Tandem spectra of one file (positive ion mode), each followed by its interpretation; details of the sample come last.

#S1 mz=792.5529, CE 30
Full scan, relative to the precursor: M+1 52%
184.0734|100.0 <C5H15NO4P+>
95.0861|45.0 <C7H11+>
81.0705|41.1 <C6H9+>
651.5349|34.6 <C43H71O4+>
67.0550|30.0 <C5H7+>
93.0704|26.6 <C7H9+>
83.0862|25.8 <C6H11+>
109.1016|24.1 <C8H13+>
91.0548|24.0 <C7H7+>
69.0706|23.9 <C5H9+>
121.1014|21.4 <C9H13+>
131.0857|20.8 <C10H11+>
79.0549|18.3 <C6H7+>
97.1017|17.3 <C7H13+>
Annotation: Best ion formula, uncertain: C45H79NO8P+. Eluted at 18.7 min.

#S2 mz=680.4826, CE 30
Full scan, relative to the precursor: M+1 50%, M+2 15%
495.2664|100.0 <C30H40O4P+>
551.3289|60.2 <C34H48O4P+>
439.2037|14.7 <C26H32O4P+>
607.3912|13.7 <C38H56O4P+ loss of C4H11N>
184.0736|7.6 <C5H15NO4P+>
55.0296|5.3
Annotation: Best ion formula, uncertain: C42H67NO4P+. Class: Organic phosphoric acids and derivatives. Eluted at 18.7 min.

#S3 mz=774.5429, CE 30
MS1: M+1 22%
385.2737|100.0 <C25H37O3+>
67.0550|75.0 <C5H7+>
93.0704|69.1 <C7H9+>
95.0861|66.9 <C7H11+>
81.0706|66.3 <C6H9+>
79.0549|64.7 <C6H7+>
91.0548|56.2 <C7H7+>
119.0858|41.7 <C9H11+>
105.0703|40.0 <C8H9+>
390.2769|39.2 <C20H41NO4P+>
107.0860|38.6 <C8H11+>
131.0857|34.9 <C10H11+>
292.3000|32.6 <C20H38N+>
184.0734|30.4 <C5H15NO4P+>
Annotation: Best ion formula, uncertain: C45H77NO7P+. Eluted at 18.8 min.

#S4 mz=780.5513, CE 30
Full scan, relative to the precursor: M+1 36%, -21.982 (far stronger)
184.0735|100.0 <C5H15NO4P+>
146.9818|68.9
86.0970|26.5 <C5H12N+>
597.4858|16.5
575.5038|11.5 <C37H67O4+>
95.0861|4.6 <C7H11+>
81.0705|3.9
Annotation: Tentatively the lipid PC 36:5 (C44H78NO8P, [M+H]+). Eluted at 18.8 min.

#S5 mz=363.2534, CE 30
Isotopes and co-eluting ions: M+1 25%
57.0707|100.0 <C4H9+>
149.0234|71.2 <C8H5O3+>
99.1173|3.6
99.0445|3.2
Annotation: [M+H]+ of C22H34O4; a weak lead is Diheptyl phthalate, CCCCCCCOC(=O)c1ccccc1C(=O)OCCCCCCC or something close to it. Eluted at 18.8 min.
Structure candidates for C22H34O4 [M+H]+, most likely first: Diisoheptyl phthalate, CC(C)CCCCOC(=O)c1ccccc1C(=O)OCCCCC(C)C (0.30) | Diheptyl phthalate, CCCCCCCOC(=O)c1ccccc1C(=O)OCCCCCCC (0.13) | bis(4,4-dimethylpentyl) benzene-1,2-dicarboxylate, CC(C)(C)CCCOC(=O)c1ccccc1C(=O)OCCCC(C)(C)C (0.08) | bis(2-ethylpentyl) benzene-1,2-dicarboxylate, CCCC(CC)COC(=O)c1ccccc1C(=O)OCC(CC)CCC (0.05) | bis(4-methylhexyl) benzene-1,2-dicarboxylate, CCC(C)CCCOC(=O)c1ccccc1C(=O)OCCCC(C)CC (0.05) | something else (0.39)

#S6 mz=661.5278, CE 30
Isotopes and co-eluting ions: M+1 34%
264.2686|100.0 <C18H34N+>
502.4986|97.5 <C34H64NO+>
280.2635|45.4 <C18H34NO+>
520.5093|32.5 <C34H66NO2+>
81.0705|10.8 <C6H9+>
83.0862|9.8 <C6H11+>
97.1017|9.4 <C7H13+>
121.1014|8.9 <C9H13+>
69.0706|8.8 <C5H9+>
95.0861|8.7 <C7H11+>
135.1169|8.4 <C10H15+>
67.0550|7.7 <C5H7+>
107.0860|6.2 <C8H11+>
256.2637|6.0 <C16H34NO+>
Annotation: Probably PE-Cer 34:1;O2, C36H73N2O6P, as [M+H]+. Eluted at 18.9 min.

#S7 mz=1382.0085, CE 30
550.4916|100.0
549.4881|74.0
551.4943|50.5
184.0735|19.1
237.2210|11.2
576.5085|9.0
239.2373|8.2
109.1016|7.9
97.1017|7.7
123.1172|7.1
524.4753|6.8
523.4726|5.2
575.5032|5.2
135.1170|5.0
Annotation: By mass alone: 135.1170 C10H15+, 123.1172 C9H15+, 109.1016 C8H13+, 97.1017 C7H13+. Eluted at 18.9 min.

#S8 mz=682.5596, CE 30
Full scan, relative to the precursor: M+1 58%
264.2686|100.0 <C18H34N+>
252.2686|11.0 <C17H34N+>
282.2792|9.7 <C18H36NO+>
Annotation: Probably HexCer 34:1;O2, C40H77NO8, as [M+H-H2O]+. Eluted at 19.0 min.

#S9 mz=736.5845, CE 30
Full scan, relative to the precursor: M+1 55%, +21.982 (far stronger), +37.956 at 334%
184.0735|100.0 <C5H15NO4P+>
86.0971|4.9 <C5H12N+>
Annotation: Tentatively the lipid PC O-32:0;O (C40H82NO8P, [M+H]+). Eluted at 19.0 min.

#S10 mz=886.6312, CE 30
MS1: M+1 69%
184.0734|100.0 <C5H15NO4P+>
86.0970|7.4 <C5H12N+>
125.0000|3.0
Annotation: Ion C52H89NO8P+, likely [M+H]+ of C52H88NO8P; structure open. Class: Glycerophospholipids. Eluted at 19.0 min.

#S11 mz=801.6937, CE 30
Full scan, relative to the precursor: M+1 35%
264.2687|100.0 <C18H34N+>
102.1282|15.5 <C6H16N+>
252.2685|10.2 <C17H34N+>
282.2794|9.2 <C18H36NO+>
520.5106|4.8 <C34H66NO2+>
69.0342|3.3
Annotation: Tentatively the lipid HexCer 40:1;O2 (C46H89NO8, [M+NH4]+). Eluted at 19.0 min.

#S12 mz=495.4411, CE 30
57.0708|100.0 <C4H9+>
71.0863|96.8 <C5H11+>
95.0861|78.2 <C7H11+>
85.1018|65.7 <C6H13+>
81.0706|44.9 <C6H9+>
109.1016|43.2 <C8H13+>
69.0706|30.6 <C5H9+>
97.1017|26.3 <C7H13+>
123.1171|22.9 <C9H15+>
67.0550|22.1 <C5H7+>
83.0862|21.2 <C6H11+>
211.2058|20.2 <C14H27O+>
495.4412|16.8 <C31H59O4+ (precursor)>
111.1172|15.4 <C8H15+>
Annotation: Best ion formula, uncertain: C31H59O4+. Eluted at 19.0 min.

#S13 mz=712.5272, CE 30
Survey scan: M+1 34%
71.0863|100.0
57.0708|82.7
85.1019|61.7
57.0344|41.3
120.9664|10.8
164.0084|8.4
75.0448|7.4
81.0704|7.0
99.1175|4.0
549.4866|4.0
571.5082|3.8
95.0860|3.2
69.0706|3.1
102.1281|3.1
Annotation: By mass alone: 85.1019 C6H13+, 81.0704 C6H9+, 75.0448 C3H7O2+, 71.0863 C5H11+. Eluted at 19.0 min.

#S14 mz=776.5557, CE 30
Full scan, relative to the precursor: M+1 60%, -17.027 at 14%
83.0862|100.0 <C6H11+>
184.0735|96.3 <C5H15NO4P+>
69.0707|95.8 <C5H9+>
97.1017|91.2 <C7H13+>
57.0708|52.1 <C4H9+>
111.1172|42.8 <C8H15+>
71.0863|37.5 <C5H11+>
55.0551|32.2 <C4H7+>
81.0706|25.8 <C6H9+>
95.0861|24.7 <C7H11+>
85.1018|23.0 <C6H13+>
57.0344|21.9 <C3H5O+>
67.0550|14.1 <C5H7+>
109.1016|12.7 <C8H13+>
Annotation: Best ion formula, uncertain: C45H79NO7P+. Eluted at 19.1 min.

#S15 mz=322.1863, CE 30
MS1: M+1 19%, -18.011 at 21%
57.0344|100.0 <C3H5O+>
111.0808|81.2 <C7H11O+>
99.0447|77.9 <C5H7O2+>
74.0972|67.1
113.0603|62.8 <C6H9O2+>
69.0343|50.9 <C4H5O+>
95.0861|41.8 <C7H11+>
67.0550|40.0 <C5H7+>
55.0551|38.7 <C4H7+>
97.0653|37.5 <C6H9O+>
83.0498|35.3 <C5H7O+>
101.0601|19.0 <C5H9O2+>
85.0655|18.9 <C5H9O+>
60.0816|18.4
Annotation: Best ion formula, uncertain: C14H28NO7+. Eluted at 19.1 min.

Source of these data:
Species: Homo sapiens
Acquired on: Thermo Q Exactive Orbitrap
Extract: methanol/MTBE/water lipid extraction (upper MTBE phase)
Material: pancreatic cancer cells
Strain: MiaPaCa-2
Sample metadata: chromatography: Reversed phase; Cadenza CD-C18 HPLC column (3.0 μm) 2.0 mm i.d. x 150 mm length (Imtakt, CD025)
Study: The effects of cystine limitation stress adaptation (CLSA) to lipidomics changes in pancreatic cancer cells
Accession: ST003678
